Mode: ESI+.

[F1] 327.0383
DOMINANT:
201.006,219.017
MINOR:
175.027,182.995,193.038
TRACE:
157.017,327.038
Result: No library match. Formula candidates: C13H12ClN2O6+, score 0.22. Observed at 197 s.

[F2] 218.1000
DOMINANT:
72.081 [C4H10N+]
MAJOR:
101.023 [C4H5O3+],154.086 [C8H12NO2+],172.096 [C8H14NO3+]
MINOR:
100.040 [C4H6NO2+],118.086 [C5H12NO2+],200.091 [C9H14NO4+]
Result: Tentatively 2-(3-carboxypropanoylamino)-3-methylbutanoic acid, CC(C)C(NC(=O)CCC(=O)O)C(=O)O or a related isomer (C9H15NO5, [M+H]+). Likely class: Carboxylic acids and derivatives. (p = 0.50). Observed at 495 s.
Candidates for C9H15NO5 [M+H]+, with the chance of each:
  2-(3-carboxypropanoylamino)-3-methylbutanoic acid, CC(C)C(NC(=O)CCC(=O)O)C(=O)O, p=0.21
  something else, p=0.79

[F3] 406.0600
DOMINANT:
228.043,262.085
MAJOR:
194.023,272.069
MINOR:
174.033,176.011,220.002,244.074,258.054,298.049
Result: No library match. Formula candidates: C18H16NO8S+, score 0.47. Observed at 387 s.

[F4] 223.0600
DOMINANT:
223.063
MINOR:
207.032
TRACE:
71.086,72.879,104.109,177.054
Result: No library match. No formula scored well. Losses from the precursor: CH2O2 to 177.054. Observed at 311 s.

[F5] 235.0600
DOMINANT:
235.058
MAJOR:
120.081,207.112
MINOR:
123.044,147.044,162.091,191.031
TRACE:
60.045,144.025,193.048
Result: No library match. No formula scored well. Losses from the precursor: C2H2O to 193.048. Small ions: 60.045 C2H6NO+. Observed at 411 s.

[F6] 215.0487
DOMINANT:
169.060 [C7H9N2O3+]
MINOR:
125.071 [C6H9N2O+],169.133,197.093,215.048 [precursor]
TRACE:
127.086 [C6H11N2O+],141.065 [C6H9N2O2+],141.102,197.129
Result: Ion formula probably C8H11N2O3S+. This scan alone may not settle the call. (p = 0.88). Observed at 145 s.

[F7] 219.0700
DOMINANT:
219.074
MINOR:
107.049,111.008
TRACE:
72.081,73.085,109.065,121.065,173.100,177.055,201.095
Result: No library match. No formula scored well. Small ions: 109.065 C7H9O+. Observed at 481 s.

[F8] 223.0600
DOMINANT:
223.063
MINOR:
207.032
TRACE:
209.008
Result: Reads as siloxane background ion. (p = 0.95). Observed at 131 s.

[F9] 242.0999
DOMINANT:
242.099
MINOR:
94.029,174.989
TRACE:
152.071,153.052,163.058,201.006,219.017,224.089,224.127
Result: [M+Na]+ of C9H17NO5, probably pantothenic acid, CC(C)(CO)C(O)C(=O)NCCC(=O)O. Observed at 160 s.

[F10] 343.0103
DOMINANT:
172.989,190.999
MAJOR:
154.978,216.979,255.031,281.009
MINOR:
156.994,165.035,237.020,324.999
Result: Likely iron adduct ion: FeC12H15O8+. (p = 0.86). Observed at 201 s.

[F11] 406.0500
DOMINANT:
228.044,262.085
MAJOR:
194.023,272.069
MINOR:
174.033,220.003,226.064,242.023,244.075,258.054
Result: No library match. Formula candidates: C20H12N3O5S+, score 0.26. Observed at 467 s.

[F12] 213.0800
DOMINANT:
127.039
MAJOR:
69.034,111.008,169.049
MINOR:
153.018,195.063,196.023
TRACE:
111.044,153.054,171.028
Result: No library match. No formula scored well. Small ions: 69.034 C4H5O+. Observed at 136 s.

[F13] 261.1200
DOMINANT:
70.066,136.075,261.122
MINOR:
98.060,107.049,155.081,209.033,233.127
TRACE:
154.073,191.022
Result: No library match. No formula scored well. Small ions: 107.049 C7H7O+, 98.060 C5H8NO+, 70.066 C4H8N+. Possible markers: 70.066 (proline immonium). Observed at 478 s.

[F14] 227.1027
DOMINANT:
209.128
MAJOR:
70.066 [C4H8N+],125.071 [C6H9N2O+],181.097 [C9H13N2O2+],209.092 [C10H13N2O3+]
MINOR:
153.065 [C7H9N2O2+]
TRACE:
84.045 [C4H6NO+],113.964,227.102 [precursor]
Result: Composition C10H15N2O4+; not identified further. Likely class: Carboxylic acids and derivatives. (p = 1.00). Observed at 246 s.

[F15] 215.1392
DOMINANT:
169.133 [C9H17N2O+]
MAJOR:
141.102 [C7H13N2O+],169.060,197.128 [C10H17N2O2+]
MINOR:
86.097 [C5H12N+],111.044 [C6H7O2+],141.138 [C8H17N2+],215.139 [precursor]
TRACE:
125.071 [C6H9N2O+],187.143 [C9H19N2O2+]
Result: Ion formula probably C10H19N2O3+. (p = 0.62). Observed at 285 s.
Candidates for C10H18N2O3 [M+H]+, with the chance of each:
  CC(C)CC1NC(=O)C(C(C)O)NC1=O, p=0.14
  3-butan-2-yl-6-(1-hydroxyethyl)piperazine-2,5-dione, CCC(C)C1NC(=O)C(C(C)O)NC1=O (in silico), p=0.03
  something else, p=0.83

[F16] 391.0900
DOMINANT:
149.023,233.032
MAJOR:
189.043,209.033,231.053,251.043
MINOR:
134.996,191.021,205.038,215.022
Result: Likely calcium adduct ion: CaC14H23O10+. (p = 0.59). Observed at 380 s.

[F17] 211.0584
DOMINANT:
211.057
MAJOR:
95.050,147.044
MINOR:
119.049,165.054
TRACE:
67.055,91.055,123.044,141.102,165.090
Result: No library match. Formula candidates: C4H12N4O4P+, score 0.32. Small ions: 95.050 C6H7O+, 67.055 C5H7+. Observed at 326 s.

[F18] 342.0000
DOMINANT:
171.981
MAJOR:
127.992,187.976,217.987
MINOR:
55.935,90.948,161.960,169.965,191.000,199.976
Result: Reads as inorganic or metal-containing ion. (p = 0.80). Observed at 198 s.

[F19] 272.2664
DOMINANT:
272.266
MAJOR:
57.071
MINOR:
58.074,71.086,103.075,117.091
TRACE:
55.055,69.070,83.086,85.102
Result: C17H35O2+; most likely C17H34O2 as [M+H]+. No structure assigned. Likely class: Fatty Acyls. What was isolated is the M+1 isotope of that ion. (p = 0.91). Observed at 213 s.

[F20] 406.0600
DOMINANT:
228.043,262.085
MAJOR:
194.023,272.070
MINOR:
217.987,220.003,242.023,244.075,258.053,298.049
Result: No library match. Formula candidates: C18H16NO8S+, score 0.75. Assuming C18H16NO8S+: peaks explained: 262.085 C17H12NO2+, 244.075 C17H10NO+. Observed at 456 s.

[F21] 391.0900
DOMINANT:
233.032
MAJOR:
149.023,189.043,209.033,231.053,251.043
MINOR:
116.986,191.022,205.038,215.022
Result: Likely calcium adduct ion: CaC14H23O10+. (p = 0.59). Observed at 467 s.

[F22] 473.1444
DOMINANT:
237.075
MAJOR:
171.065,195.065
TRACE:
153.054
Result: The ion at 237.075 would be the monomer if this is a proton-bound dimer. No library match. Formula candidates: C24H25O10+, score 0.87. Assuming C24H25O10+: peaks explained: 237.075 C12H13O5+, 195.065 C10H11O4+, 171.065 C8H11O4+, 153.054 C8H9O3+. Observed at 485 s.

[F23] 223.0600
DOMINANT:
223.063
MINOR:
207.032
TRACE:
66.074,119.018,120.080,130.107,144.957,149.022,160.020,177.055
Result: Likely magnesium adduct ion: MgC5H15N2O4S+. (p = 0.58). Observed at 156 s.

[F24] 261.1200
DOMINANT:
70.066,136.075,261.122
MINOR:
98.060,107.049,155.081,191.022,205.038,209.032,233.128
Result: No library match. No formula scored well. Small ions: 107.049 C7H7O+, 98.060 C5H8NO+, 70.066 C4H8N+. Possible markers: 70.066 (proline immonium). Observed at 377 s.

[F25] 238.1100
DOMINANT:
136.075 [C8H10NO+],172.068
MAJOR:
171.065 [C8H11O4+],182.081 [C9H12NO3+],196.068
MINOR:
153.054 [C8H9O3+],154.057,165.054 [C9H9O3+],192.101 [C11H14NO2+],220.068
Result: C12H16NO4+; most likely C12H15NO4 as [M+H]+. No structure assigned. Likely class: Carboxylic acids and derivatives. (p = 0.86). Observed at 477 s.

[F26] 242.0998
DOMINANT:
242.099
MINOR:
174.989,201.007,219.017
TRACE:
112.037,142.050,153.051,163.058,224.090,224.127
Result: Composition C9H17NNaO5+; not identified further. Observed at 182 s.

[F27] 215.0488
DOMINANT:
169.060 [C7H9N2O3+]
MINOR:
125.071 [C6H9N2O+],141.102,169.133,197.128,215.048 [precursor]
TRACE:
86.097
Result: Ion formula probably C8H11N2O3S+. The call may need more than this one scan. (p = 0.66). Observed at 274 s.

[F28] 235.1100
DOMINANT:
120.081 [C8H10N+]
MAJOR:
207.112 [C11H15N2O2+],235.107 [precursor]
MINOR:
60.045 [C2H6NO+],123.044 [C7H7O2+],147.044 [C9H7O2+],162.091 [C10H12NO+]
TRACE:
87.056 [C3H7N2O+],160.075 [C10H10NO+],189.102 [C11H13N2O+]
Result: C12H15N2O3+; most likely C12H14N2O3 as [M+H]+. No structure assigned. (p = 0.77). Observed at 429 s.

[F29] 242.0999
DOMINANT:
242.099 [precursor]
MINOR:
112.037 [C3H7NNaO2+],224.088 [C9H15NNaO4+]
TRACE:
68.040,94.029 [C5H4NO+],153.052 [C6H10NaO3+],163.057,196.059,197.817,224.127
Result: Tentatively pantothenic acid, CC(C)(CO)C(O)C(=O)NCCC(=O)O (C9H17NO5, [M+Na]+). (p = 0.63). Observed at 222 s.
Candidates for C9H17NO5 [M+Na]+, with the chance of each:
  pantothenic acid, CC(C)(CO)C(O)C(=O)NCCC(=O)O, p=0.63
  something else, p=0.37

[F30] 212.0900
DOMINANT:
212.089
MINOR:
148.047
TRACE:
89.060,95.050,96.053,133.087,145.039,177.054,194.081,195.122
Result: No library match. No formula scored well. Small ions: 89.060 C4H9O2+. Possible markers: 89.060 (polyethylene glycol unit). Observed at 325 s.

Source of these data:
Source: Streptomyces coelicolor
Mass spectrometer: Diones UltiMate 3000
Preparation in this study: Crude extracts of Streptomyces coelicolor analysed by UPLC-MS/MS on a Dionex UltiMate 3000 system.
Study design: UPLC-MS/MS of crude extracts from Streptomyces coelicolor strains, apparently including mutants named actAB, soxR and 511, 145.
Project: Streptomyces data August 2019
